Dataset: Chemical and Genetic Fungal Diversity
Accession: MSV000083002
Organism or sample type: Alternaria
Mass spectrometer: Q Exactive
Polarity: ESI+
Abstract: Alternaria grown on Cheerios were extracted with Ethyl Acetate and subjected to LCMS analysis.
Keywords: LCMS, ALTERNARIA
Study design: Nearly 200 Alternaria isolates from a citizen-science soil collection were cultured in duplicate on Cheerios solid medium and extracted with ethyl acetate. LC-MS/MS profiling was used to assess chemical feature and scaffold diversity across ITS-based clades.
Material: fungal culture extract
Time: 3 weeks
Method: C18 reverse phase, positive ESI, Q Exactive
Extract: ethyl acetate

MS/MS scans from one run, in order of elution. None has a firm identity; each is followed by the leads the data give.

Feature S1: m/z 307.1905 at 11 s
81.0699:33[C6H9+] 95.0856:30[C7H11+] 109.0649:56[C7H9O+ loss of C11H18O3] 109.1013:18[C8H13+ loss of C10H14O4] 137.0598:81[C8H9O2+ loss of C10H18O2] 161.0962:19[C11H13O+ loss of C7H14O3] 165.0660:55 276.9957:100 289.1790:23[C18H25O3+ loss of H2O] 307.1901:38[precursor]
Annotation: Best ion formula, uncertain: C18H27O4+. Estimated probability 0.63.

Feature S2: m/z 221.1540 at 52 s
81.0700:35[C6H9+ loss of C8H12O2] 105.0700:39[C8H9+ loss of C6H12O2] 119.0856:44[C9H11+ loss of C5H10O2] 147.0806:32[C10H11O+ loss of C4H10O] 161.1326:100[C12H17+ loss of C2H4O2] 175.0752:69 178.1227:33 203.0702:42 203.1431:44[C14H19O+ loss of H2O] 221.1528:100[precursor]
Annotation: Best ion formula, uncertain: C14H21O2+. This spectrum alone may not be enough to confirm it. Estimated probability 0.80.

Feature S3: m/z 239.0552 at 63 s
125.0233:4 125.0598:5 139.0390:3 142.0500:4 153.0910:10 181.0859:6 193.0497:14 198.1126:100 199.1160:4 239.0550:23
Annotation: Composition C11H11O6+; not identified further. This scan alone may not settle the call. Some main peaks are unassigned, so the spectrum may be mixed.

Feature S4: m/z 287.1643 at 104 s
69.0335:6[C4H5O+] 113.0597:100[C6H9O2+ loss of C12H14O] 118.0651:23 165.0547:35[C9H9O3+ loss of C9H14] 231.1020:5[C14H15O3+ loss of C4H8] 232.1091:6 245.0246:14 269.0242:5 270.0766:6 287.1644:21[precursor]
Annotation: Composition C18H23O3+; not identified further. This scan alone may not settle the call. Estimated probability 0.97.
Structure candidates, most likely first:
  COc1cc(C2C(C)C=CC3CC=CCC32)oc(=O)c1C as [M+H]+ (in silico) 6%
  prosolanapyrone II, CC=CC=CCCCCC=Cc1cc(OC)c(CO)c(=O)o1 as [M+H-H2O]+ 4%
  something else 90%

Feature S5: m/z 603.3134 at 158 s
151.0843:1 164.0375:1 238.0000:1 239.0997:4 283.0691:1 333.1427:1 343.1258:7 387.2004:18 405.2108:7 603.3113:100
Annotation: Formula candidates: C28H47N2O12+ (score 0.11, explains 86%).

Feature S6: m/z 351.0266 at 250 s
264.0186:4 272.0680:5 276.0187:5 292.0135:58[C14H9ClO5+•] 293.0169:5 307.0368:100[C15H12ClO5+ loss of CO2] 308.0401:11
Annotation: Best ion formula, uncertain: C16H12ClO7+. Estimated probability 0.83.

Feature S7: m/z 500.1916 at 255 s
98.0601:16[C5H8NO+] 126.0550:33[C6H8NO2+] 140.0707:34[C7H10NO2+] 141.0547:24[C7H9O3+] 158.0813:34[C7H12NO3+] 182.0814:55[C9H12NO3+] 191.0857:13[C15H11+] 200.0919:100[C9H14NO4+] 218.1024:40[C9H16NO5+] 459.2742:59
Annotation: [M+H]+ of C26H29NO9; probably COCC1OC(OC2OC(=O)C(C(O)c3ccccc3)=C2c2ccccc2)C(NC(C)=O)C(O)C1O or a near isomer. Class: Organooxygen compounds. Estimated probability 0.77.
Structure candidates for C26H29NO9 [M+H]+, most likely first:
  COCC1OC(OC2OC(=O)C(C(O)c3ccccc3)=C2c2ccccc2)C(NC(C)=O)C(O)C1O 42%
  Malfilamentoside B, COCC1OC(OC2OC(=O)C(c3ccccc3)=C2C(O)c2ccccc2)C(NC(C)=O)C(O)C1O 16%
  something else 42%

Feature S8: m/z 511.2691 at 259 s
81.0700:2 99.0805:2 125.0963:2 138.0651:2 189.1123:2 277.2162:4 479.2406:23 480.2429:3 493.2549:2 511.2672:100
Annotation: Best ion formula, uncertain: C30H39O7+.

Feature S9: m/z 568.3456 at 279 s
319.1877:4[C17H28NaO4+] 377.2662:4[C21H38NaO4+ loss of C7H13NO5] 408.2357:11[C20H35NNaO6+ loss of C8H16O3] 419.2767:12[C23H40NaO5+ loss of C5H11NO4] 437.2872:10[C23H42NaO6+ loss of C5H9NO3] 472.3033:3 479.2974:6[C25H44NaO7+ loss of C3H7NO2] 490.3143:5[C26H45NNaO6+ loss of C2H6O3] 508.3244:19[C26H47NNaO7+ loss of C2H4O2] 568.3453:100[precursor]
Annotation: [M+Na]+ of C28H51NO9; a weak lead is Thermolide B, CC(=O)OC(C)CC(O)C(C)C(O)C(C)CC(C)C1OC(=O)C(C)NC(=O)CC(O)CC(O)C(C)CC1C or something close to it. Estimated probability 0.52.
Structure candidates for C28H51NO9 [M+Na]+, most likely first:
  Thermolide A, CC(=O)OC(CC(C)O)C(C)C(O)C(C)CC(C)C1OC(=O)C(C)NC(=O)CC(O)CC(O)C(C)CC1C 9%
  Thermolide B, CC(=O)OC(C)CC(O)C(C)C(O)C(C)CC(C)C1OC(=O)C(C)NC(=O)CC(O)CC(O)C(C)CC1C 6%
  something else 85%

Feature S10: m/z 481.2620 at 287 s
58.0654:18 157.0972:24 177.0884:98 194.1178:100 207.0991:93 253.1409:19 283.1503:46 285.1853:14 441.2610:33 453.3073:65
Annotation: Low-mass fragments fit 157.0972 C7H13N2O2+, 58.0654 C3H8N+.

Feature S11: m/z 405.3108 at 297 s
69.0336:3 86.0601:45[C4H8NO+] 112.0757:32[C6H10NO+] 128.0706:18[C6H10NO2+] 129.1023:100[C6H13N2O+] 130.1059:3 165.0883:3 177.0884:5 207.0991:3 405.3122:84[precursor]
Annotation: Best ion formula, uncertain: C24H41N2O3+. This ion alone may not settle the call. Estimated probability 0.51.

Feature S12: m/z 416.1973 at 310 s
58.0654:9[C3H8N+] 69.0700:13[C5H9+] 130.0652:40[C9H8N+] 147.0553:16[C8H7N2O+] 198.1278:15[C14H16N+] 306.1237:100[C18H16N3O2+ loss of C7H10O] 307.1270:12 348.1341:23[C20H18N3O3+ loss of C5H8] 374.1859:10[C23H24N3O2+ loss of C2H2O] 416.1955:14[precursor]
Annotation: Tentatively Aszonalenin A, C=CC(C)(C)C12CC3C(O)=Nc4ccccc4C(=O)N3C1N(C(C)=O)c1ccccc12 (C25H25N3O3, [M+H]+). Class: Indoles and derivatives. Estimated probability 0.69.
Structure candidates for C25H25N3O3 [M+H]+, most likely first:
  Aszonalenin A, C=CC(C)(C)C12CC3C(O)=Nc4ccccc4C(=O)N3C1N(C(C)=O)c1ccccc12 69%
  something else 31%

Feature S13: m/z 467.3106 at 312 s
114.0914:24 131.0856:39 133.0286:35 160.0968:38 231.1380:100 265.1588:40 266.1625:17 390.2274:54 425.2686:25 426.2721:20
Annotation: Low-mass fragments fit 160.0968 C7H14NO3+, 131.0856 C10H11+, 114.0914 C6H12NO+. Formula candidates: C25H43N2O6+ (score 0.22, explains 88%).

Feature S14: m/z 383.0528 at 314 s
286.0835:10 305.0212:8[C15H10ClO5+ loss of C2H6O3] 306.0288:100[C15H11ClO5+•] 307.0327:11 321.0523:61[C16H14ClO5+ loss of CH2O3] 322.0556:6 333.0159:76[C16H10ClO6+ loss of CH6O2] 334.0191:8 365.0418:7[C17H14ClO7+ loss of H2O] 365.2490:3
Annotation: [M+H]+ of C17H15ClO8; a weak lead is Isodihydromaldoxin, COC(=O)c1cc(O)cc(OC)c1Oc1cc(C)c(Cl)c(O)c1C(=O)O or something close to it. Class: Benzene and substituted derivatives. Estimated probability 0.54.

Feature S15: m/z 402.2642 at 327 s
138.0916:21[C8H12NO+] 166.0863:24[C9H12NO2+] 342.9908:42 343.9849:36 366.2430:31[C24H32NO2+ loss of 2 H2O] 369.9774:21 370.9724:17 384.2537:100[C24H34NO3+ loss of H2O] 385.2571:17 402.2644:60[precursor]
Annotation: Ion C24H36NO4+, likely [M+H]+ of C24H35NO4; structure open. Estimated probability 0.81.
Structure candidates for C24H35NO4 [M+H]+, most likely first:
  Aspochalasin D, CC1=CC2C=C(C)C(C)C3C(CC(C)C)N=C(O)C23C(=O)C=CC(O)C(O)CC1 14%
  Aspochalasin M, CC1=CC2C=C(C)C(C)C3C(CC(C)C)NC(=O)C23C(=O)CCC(O)C(=O)CC1 9%
  Aspochalasin P, CC1=CC2C=C(C)C(C)C3C(CC(C)C)NC(=O)C23C(=O)CCC(=O)C(O)CC1 7%
  Flavipesine A, C=C1CCC(O)C23CCC(O)(O2)C24C(=O)NC(CC(C)C)C2C(C)C(C)=CC4C13 3%
  something else 67%

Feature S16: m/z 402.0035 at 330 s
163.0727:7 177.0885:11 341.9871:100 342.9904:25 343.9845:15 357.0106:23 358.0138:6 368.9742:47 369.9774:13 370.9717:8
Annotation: Likely inorganic or metal-containing ion. Estimated probability 0.80.

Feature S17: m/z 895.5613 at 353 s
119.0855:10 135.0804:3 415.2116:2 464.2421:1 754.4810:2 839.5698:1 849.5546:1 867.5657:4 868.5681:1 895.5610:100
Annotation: Precursor loses CO to 867.5657. Low-mass fragments fit 135.0804 C9H11O+, 119.0855 C9H11+.

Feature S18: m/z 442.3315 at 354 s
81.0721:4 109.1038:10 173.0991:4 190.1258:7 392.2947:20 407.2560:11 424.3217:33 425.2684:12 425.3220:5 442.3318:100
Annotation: Best ion formula, uncertain: C28H44NO3+. This ion alone may not settle the call.

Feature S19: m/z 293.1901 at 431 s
109.0648:9[C7H9O+ loss of C14H16] 109.1013:11[C8H13+ loss of C13H12O] 137.0598:8 195.1170:14[C15H15+ loss of C6H10O] 197.1326:12[C15H17+ loss of C6H8O] 237.1277:10[C17H17O+ loss of C4H8] 257.0809:28 275.0919:11 275.1792:10[C21H23+ loss of H2O] 293.1889:100[precursor]
Annotation: Best ion formula, uncertain: C21H25O+. Estimated probability 0.68.
Structure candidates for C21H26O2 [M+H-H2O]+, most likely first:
  Gestodene, C#CC1(O)C=CC2C3CCC4=CC(=O)CCC4C3CCC21CC 10%
  something else 90%

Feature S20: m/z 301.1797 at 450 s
62.0603:36 161.0597:21[C10H9O2+ loss of C9H16O] 189.0547:16[C11H9O3+ loss of C8H16] 189.0907:7[C12H13O2+ loss of C7H12O] 217.1222:7[C14H17O2+ loss of C5H8O] 227.1066:8[C15H15O2+ loss of C4H10O] 245.1172:100[C15H17O3+ loss of C4H8] 246.1207:8 261.0758:11 301.1797:13[precursor]
Annotation: Tentatively CCCC=CC=Cc1c(O)cc(C=CC(C)C)c(O)c1C=O (C19H24O3, [M+H]+). Estimated probability 0.64.
Structure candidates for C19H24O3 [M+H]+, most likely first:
  CCCC=CC=Cc1c(O)cc(C=CC(C)C)c(O)c1C=O 64%
  something else 36%

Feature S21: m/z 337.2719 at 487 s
55.0546:18[C4H7+] 57.0338:19[C3H5O+] 67.0544:46[C5H7+] 69.0700:39[C5H9+] 81.0699:59[C6H9+] 83.0855:28[C6H11+] 95.0855:53[C7H11+] 97.1012:15[C7H13+] 109.1012:30[C8H13+] 337.2740:100[precursor]
Annotation: Tentatively the lipid MG 18:2 (C21H38O4, [M+H-H2O]+). Estimated probability 0.70.

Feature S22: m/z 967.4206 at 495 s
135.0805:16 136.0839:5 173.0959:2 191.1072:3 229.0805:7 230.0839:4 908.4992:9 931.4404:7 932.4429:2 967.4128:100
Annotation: Low-mass fragments fit 135.0805 C9H11O+.

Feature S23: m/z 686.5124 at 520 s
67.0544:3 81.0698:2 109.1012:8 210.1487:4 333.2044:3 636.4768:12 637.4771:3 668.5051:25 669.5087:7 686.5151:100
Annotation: Low-mass fragments fit 109.1012 C8H13+, 81.0698 C6H9+, 67.0544 C5H7+. Formula candidates: C45H68NO4+ (score 0.43, explains 77%).

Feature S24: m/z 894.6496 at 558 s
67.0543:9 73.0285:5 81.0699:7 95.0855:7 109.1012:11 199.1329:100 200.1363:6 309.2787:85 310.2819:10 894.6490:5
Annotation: Low-mass fragments fit 109.1012 C8H13+, 95.0855 C7H11+, 81.0699 C6H9+, 67.0543 C5H7+.

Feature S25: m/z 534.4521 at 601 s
105.0701:27[C8H9+] 161.1326:100[C12H17+] 189.1275:41[C13H17O+] 225.1632:26[C17H21+] 239.1794:32[C18H23+] 243.1743:89[C17H23O+] 261.1849:96[C17H25O2+] 285.1858:34[C19H25O2+] 303.1955:48 471.3823:60[C31H51O3+ loss of C2H9NO]
Annotation: Ion C33H60NO4+, likely [M+NH4]+ of C33H56O4; structure open. Estimated probability 0.77.

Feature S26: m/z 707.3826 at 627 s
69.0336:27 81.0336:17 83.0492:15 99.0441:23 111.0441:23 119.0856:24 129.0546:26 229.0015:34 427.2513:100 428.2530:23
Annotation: Formula candidates: C38H59O10S+ (score 0.66, explains 94%). If right, neutral C38H58O10S, [M+H]+. Assuming C38H59O10S+: fragments: 427.2513 C23H39O5S+, 229.0015 C5H9O8S+, 129.0546 C6H9O3+, 119.0856 C9H11+, 111.0441 C6H7O2+, 99.0441 C5H7O2+, 83.0492 C5H7O+, 81.0336 C5H5O+, 69.0336 C4H5O+.

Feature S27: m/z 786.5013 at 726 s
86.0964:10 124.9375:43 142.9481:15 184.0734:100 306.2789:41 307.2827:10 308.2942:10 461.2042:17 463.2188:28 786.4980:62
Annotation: Low-mass fragments fit 86.0964 C5H12N+.
